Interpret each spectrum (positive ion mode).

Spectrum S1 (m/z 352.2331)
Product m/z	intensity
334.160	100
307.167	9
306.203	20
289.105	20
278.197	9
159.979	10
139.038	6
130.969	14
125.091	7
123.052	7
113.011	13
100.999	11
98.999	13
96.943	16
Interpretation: Ion formula C16H34NO7+; adduct and structure open. A better scan would help confirm this. Much of the strong signal is not assigned to this ion. Retention 175 s.

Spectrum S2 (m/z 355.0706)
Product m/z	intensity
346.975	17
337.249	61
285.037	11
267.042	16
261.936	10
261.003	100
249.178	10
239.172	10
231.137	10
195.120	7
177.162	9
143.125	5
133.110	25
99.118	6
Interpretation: Likely siloxane background ion. A better scan would help confirm this. Retention 223 s.

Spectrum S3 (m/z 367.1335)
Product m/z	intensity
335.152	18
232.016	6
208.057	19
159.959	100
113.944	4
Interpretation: Ion formula C17H23N2O5S+; adduct and structure open. A better scan would help confirm this. Retention 210 s.

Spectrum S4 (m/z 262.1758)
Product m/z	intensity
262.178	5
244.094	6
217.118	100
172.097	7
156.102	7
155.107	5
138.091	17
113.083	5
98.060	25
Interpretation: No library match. Candidate ion formulas, none certain: C11H24N3O4+ 0.68. Under C11H24N3O4+: assigned ions: 217.118 C9H17N2O4+, 172.097 C8H14NO3+, 156.102 C8H14NO2+, 155.107 C9H15O2+, 138.091 C8H12NO+, 98.060 C5H8NO+. Mass differences fit C2H7N to 217.118. Retention 188 s.

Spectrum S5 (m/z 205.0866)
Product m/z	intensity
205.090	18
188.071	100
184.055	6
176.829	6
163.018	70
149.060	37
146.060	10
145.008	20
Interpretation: Likely calcium adduct ion: CaC7H16N3Na+. Retention 221 s.

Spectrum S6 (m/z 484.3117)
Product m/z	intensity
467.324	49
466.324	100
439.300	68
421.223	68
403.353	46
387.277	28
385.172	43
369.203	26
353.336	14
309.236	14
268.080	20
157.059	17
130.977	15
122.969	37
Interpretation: Ion formula probably C22H46NO10+. A better scan would help confirm this. Much of the strong signal is not assigned to this ion. Retention 188 s.

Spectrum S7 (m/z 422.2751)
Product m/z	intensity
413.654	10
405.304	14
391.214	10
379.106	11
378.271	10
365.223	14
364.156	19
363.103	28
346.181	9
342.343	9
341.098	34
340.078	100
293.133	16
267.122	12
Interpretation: Ion formula C20H40NO8+; adduct and structure open. A better scan would help confirm this. Much of the strong signal is not assigned to this ion. Retention 198 s.

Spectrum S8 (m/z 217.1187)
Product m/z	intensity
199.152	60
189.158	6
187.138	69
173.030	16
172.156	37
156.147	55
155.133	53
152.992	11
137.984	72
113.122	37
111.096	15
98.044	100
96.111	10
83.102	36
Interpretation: Ion formula probably C9H17N2O4+. A better scan would help confirm this. Much of the strong signal is not assigned to this ion. Retention 248 s.

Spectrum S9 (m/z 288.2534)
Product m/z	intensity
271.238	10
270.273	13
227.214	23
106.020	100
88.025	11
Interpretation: Ion formula C16H34NO3+; adduct and structure open. A better scan would help confirm this. Much of the strong signal is not assigned to this ion. Retention 172 s.

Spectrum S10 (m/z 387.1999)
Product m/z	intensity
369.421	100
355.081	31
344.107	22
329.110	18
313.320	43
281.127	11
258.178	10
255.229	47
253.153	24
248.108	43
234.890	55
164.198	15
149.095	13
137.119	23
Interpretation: Ion formula probably C17H32NaO8+. A better scan would help confirm this. Much of the strong signal is not assigned to this ion. Retention 206 s.

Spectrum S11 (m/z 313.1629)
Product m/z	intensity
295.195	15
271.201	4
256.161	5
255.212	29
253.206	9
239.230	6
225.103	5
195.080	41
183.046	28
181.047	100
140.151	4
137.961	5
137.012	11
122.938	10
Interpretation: Ion formula probably C14H26NaO6+. A better scan would help confirm this. Much of the strong signal is not assigned to this ion. Retention 246 s.

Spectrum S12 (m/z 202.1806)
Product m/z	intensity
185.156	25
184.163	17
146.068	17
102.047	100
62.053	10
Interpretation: Ion formula probably C11H24NO2+. Retention 230 s.

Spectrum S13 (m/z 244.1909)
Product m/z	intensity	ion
227.198	8
227.164	10	C13H23O3+
226.181	100	C13H24NO2+
209.118	14
208.169	21	C13H22NO+
198.184	8
114.859	9
100.112	8	C6H14N+
95.917	7
Interpretation: C13H26NO3+; most likely C13H25NO3 as [M+H]+. No structure assigned. Retention 193 s.

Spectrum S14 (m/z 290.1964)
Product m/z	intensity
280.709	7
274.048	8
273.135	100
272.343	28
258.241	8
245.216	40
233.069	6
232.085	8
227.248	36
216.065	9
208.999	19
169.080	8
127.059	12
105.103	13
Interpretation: Ion formula probably C14H28NO5+. A better scan would help confirm this. Much of the strong signal is not assigned to this ion. Retention 196 s.

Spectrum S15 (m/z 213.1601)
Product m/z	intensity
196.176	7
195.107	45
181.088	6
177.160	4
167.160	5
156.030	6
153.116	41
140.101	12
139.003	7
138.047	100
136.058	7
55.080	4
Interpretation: Ion formula probably C11H21N2O2+. A better scan would help confirm this. Much of the strong signal is not assigned to this ion. Retention 240 s.

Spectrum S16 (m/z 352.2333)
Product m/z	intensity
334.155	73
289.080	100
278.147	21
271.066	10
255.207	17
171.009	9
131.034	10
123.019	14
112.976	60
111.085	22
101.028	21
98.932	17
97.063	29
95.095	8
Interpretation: Ion formula C16H34NO7+; adduct and structure open. A better scan would help confirm this. Much of the strong signal is not assigned to this ion. Retention 263 s.

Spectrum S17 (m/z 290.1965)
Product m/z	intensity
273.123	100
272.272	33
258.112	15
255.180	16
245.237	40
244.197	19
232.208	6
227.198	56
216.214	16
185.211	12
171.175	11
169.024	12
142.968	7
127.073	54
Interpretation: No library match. No formula scored well. By mass alone: 171.175 C11H23O+. Retention 259 s.

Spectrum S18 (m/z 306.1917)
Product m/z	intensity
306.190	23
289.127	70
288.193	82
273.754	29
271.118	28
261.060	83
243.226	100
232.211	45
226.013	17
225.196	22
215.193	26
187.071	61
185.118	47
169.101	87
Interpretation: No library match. No formula scored well. By mass alone: 169.101 C13H13+. Retention 252 s.

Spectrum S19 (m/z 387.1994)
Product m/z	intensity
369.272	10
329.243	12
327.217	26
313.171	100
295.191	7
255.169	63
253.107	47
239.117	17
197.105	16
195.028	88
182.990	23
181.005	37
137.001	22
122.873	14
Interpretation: Ion formula probably C17H32NaO8+. A better scan would help confirm this. Retention 266 s.

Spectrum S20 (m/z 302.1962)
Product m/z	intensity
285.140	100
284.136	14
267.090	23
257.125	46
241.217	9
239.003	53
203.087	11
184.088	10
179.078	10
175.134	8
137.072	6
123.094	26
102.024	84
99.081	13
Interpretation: Ion formula C15H28NO5+; adduct and structure open. A better scan would help confirm this. Much of the strong signal is not assigned to this ion. Retention 193 s.

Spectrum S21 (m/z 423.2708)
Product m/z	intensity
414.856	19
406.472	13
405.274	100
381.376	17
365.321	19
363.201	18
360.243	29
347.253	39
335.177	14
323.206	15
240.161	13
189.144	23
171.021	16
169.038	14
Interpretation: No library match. No formula scored well. Retention 255 s.

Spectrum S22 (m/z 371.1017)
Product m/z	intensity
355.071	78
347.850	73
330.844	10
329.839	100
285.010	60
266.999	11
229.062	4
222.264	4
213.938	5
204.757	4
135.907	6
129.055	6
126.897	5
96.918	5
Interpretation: Likely siloxane background ion. Retention 218 s.

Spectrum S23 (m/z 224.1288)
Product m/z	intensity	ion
224.128	100	C12H18NO3+ precursor
211.029	1
207.149	4
206.116	2
192.114	2
169.077	1
166.957	7
165.055	18	C9H9O3+
131.065	1
123.117	2	C9H15+
121.065	5	C8H9O+
112.961	1
105.033	2	C7H5O+
93.069	4	C7H9+
Interpretation: Ion formula probably C12H18NO3+. A better scan would help confirm this. Retention 223 s.

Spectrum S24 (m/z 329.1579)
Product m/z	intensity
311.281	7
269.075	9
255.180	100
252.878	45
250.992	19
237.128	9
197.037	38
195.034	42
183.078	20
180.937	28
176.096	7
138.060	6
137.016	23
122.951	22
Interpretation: Ion formula probably C14H26NaO7+. A better scan would help confirm this. Much of the strong signal is not assigned to this ion. Retention 202 s.

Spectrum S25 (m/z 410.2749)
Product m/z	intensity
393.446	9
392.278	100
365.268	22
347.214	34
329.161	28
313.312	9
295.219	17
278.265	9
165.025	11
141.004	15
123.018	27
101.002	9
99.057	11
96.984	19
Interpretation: Ion formula probably C19H40NO8+. A better scan would help confirm this. Much of the strong signal is not assigned to this ion. Retention 186 s.

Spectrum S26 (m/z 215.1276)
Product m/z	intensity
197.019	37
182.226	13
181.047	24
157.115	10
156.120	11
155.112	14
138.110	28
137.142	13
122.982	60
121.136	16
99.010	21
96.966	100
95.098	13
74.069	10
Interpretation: Ion formula probably C11H19O4+. This ion alone may not settle the call. Much of the strong signal is not assigned to this ion. Retention 241 s.

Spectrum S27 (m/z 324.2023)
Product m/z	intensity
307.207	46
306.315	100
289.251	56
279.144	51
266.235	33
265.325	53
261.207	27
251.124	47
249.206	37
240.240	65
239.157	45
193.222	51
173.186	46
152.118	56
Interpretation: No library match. No formula scored well. Mass differences fit C2H7N to 279.144. Retention 250 s.

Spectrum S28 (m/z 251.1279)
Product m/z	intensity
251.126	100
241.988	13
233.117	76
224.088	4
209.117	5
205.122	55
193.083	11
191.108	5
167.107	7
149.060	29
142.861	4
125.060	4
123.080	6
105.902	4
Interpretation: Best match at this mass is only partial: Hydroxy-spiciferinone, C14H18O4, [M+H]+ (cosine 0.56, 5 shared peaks). Candidate ion formulas, none certain: C14H19O4+ 0.95. The first would be C14H18O4 as [M+H]+. Under C14H19O4+: fragments: 233.117 C14H17O3+, 209.117 C12H17O3+, 205.122 C13H17O2+, 167.107 C10H15O2+, 149.060 C9H9O2+, 125.060 C7H9O2+, 123.080 C8H11O+. Mass differences fit H2O to 233.117, CH2O2 to 205.122. Retention 237 s.

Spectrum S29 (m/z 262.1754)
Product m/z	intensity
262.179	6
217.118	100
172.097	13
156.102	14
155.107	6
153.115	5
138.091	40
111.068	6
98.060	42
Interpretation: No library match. Candidate ion formulas, none certain: C11H24N3O4+ 0.26. Mass differences fit C2H7N to 217.118. By mass alone: 172.097 C8H14NO3+, 156.102 C8H14NO2+, 155.107 C9H15O2+. Retention 248 s.

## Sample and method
Organism: Homo sapiens
Instrument: LTQ Orbitrap Velos
Treatment: mock infection (no virus)
Time: 12 h
Material: primary lung fibroblasts
Method: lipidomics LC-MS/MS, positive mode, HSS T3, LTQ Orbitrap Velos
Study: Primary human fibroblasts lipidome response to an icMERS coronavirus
